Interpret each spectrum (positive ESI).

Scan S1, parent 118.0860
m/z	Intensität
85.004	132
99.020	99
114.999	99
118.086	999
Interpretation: The ion is C5H12NO2+. tR 5.3 min.

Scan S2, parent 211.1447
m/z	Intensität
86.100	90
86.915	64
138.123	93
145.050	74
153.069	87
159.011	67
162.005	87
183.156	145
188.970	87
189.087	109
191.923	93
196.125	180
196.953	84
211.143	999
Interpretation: The ion is C11H19N2O2+. This scan alone may not settle the call. tR 5.4 min.

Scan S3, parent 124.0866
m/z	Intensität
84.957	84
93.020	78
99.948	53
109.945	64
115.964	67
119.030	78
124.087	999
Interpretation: Best ion formula, uncertain: C6H10N3+. tR 5.5 min.

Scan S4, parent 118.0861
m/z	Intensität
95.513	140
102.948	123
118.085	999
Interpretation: Best ion formula, uncertain: C5H12NO2+. This scan alone may not settle the call. tR 5.5 min.

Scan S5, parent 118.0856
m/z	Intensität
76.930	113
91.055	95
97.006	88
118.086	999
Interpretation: The ion is C5H12NO2+. tR 5.7 min.

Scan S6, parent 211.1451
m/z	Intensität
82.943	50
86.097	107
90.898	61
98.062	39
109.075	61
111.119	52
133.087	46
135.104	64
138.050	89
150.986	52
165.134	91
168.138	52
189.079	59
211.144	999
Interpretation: The ion is C11H19N2O2+. This scan alone may not settle the call. tR 6.0 min.

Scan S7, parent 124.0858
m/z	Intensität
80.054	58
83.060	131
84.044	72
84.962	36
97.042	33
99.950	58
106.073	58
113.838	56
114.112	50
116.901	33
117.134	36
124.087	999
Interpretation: Best ion formula, uncertain: C6H10N3+. This scan alone may not settle the call. tR 6.1 min.

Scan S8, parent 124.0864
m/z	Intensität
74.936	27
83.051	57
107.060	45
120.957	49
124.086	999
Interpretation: C6H10N3+; most likely C6H9N3 as [M+H]+. No structure assigned. tR 6.8 min.

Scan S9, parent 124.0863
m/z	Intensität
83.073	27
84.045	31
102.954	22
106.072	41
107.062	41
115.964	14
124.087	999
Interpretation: Best ion formula, uncertain: C6H10N3+. tR 7.3 min.

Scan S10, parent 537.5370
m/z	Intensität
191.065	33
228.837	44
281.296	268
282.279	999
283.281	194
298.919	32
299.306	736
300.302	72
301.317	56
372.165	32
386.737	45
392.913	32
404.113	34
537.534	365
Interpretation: [M+H]+ of C34H68N2O2; a weak lead is N-[2-(hexadecanoylamino)ethyl]hexadecanamide, CCCCCCCCCCCCCCCC(=O)NCCNC(=O)CCCCCCCCCCCCCCC or something close to it. This scan alone may not settle the call. tR 7.5 min.
Structure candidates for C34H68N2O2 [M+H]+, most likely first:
- 0.63 N-[2-(hexadecanoylamino)ethyl]hexadecanamide, CCCCCCCCCCCCCCCC(=O)NCCNC(=O)CCCCCCCCCCCCCCC
- 0.37 not listed
Assigned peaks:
- 281.296 C18H37N2+
- 282.279 C18H36NO+
- 299.306 C18H39N2O+
- 537.534 precursor

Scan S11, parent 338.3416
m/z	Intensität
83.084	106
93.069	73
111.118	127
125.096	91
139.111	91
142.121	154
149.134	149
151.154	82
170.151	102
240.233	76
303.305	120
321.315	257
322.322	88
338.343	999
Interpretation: Tentatively the lipid FA 22:1 amide (C22H43NO, [M+H]+). tR 7.8 min.

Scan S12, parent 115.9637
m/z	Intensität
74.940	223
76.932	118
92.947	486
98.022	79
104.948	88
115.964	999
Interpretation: Reads as inorganic or metal-containing ion. This scan alone may not settle the call. tR 7.8 min.

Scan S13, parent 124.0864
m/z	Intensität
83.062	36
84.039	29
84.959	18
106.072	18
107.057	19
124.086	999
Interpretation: The ion is C6H10N3+. tR 8.0 min.

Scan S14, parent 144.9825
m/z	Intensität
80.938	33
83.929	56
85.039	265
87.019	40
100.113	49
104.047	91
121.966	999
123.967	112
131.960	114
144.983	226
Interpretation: Reads as inorganic or metal-containing ion. tR 8.6 min.

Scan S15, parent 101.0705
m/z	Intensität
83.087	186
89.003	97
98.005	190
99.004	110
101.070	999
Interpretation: The ion is C4H9N2O+. This scan alone may not settle the call. tR 9.0 min.

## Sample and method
Species named by the depositors: Homo sapiens
Instrument: maXis
Method: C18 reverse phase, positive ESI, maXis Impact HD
Material: culture supernatant
Setting: anaerobic
Extract: SPE, 100% methanol elution
Medium: tryptic soy broth
Strain: Lactobacillus gasseri EX336960VC15
Title: HMP cultures full set
MassIVE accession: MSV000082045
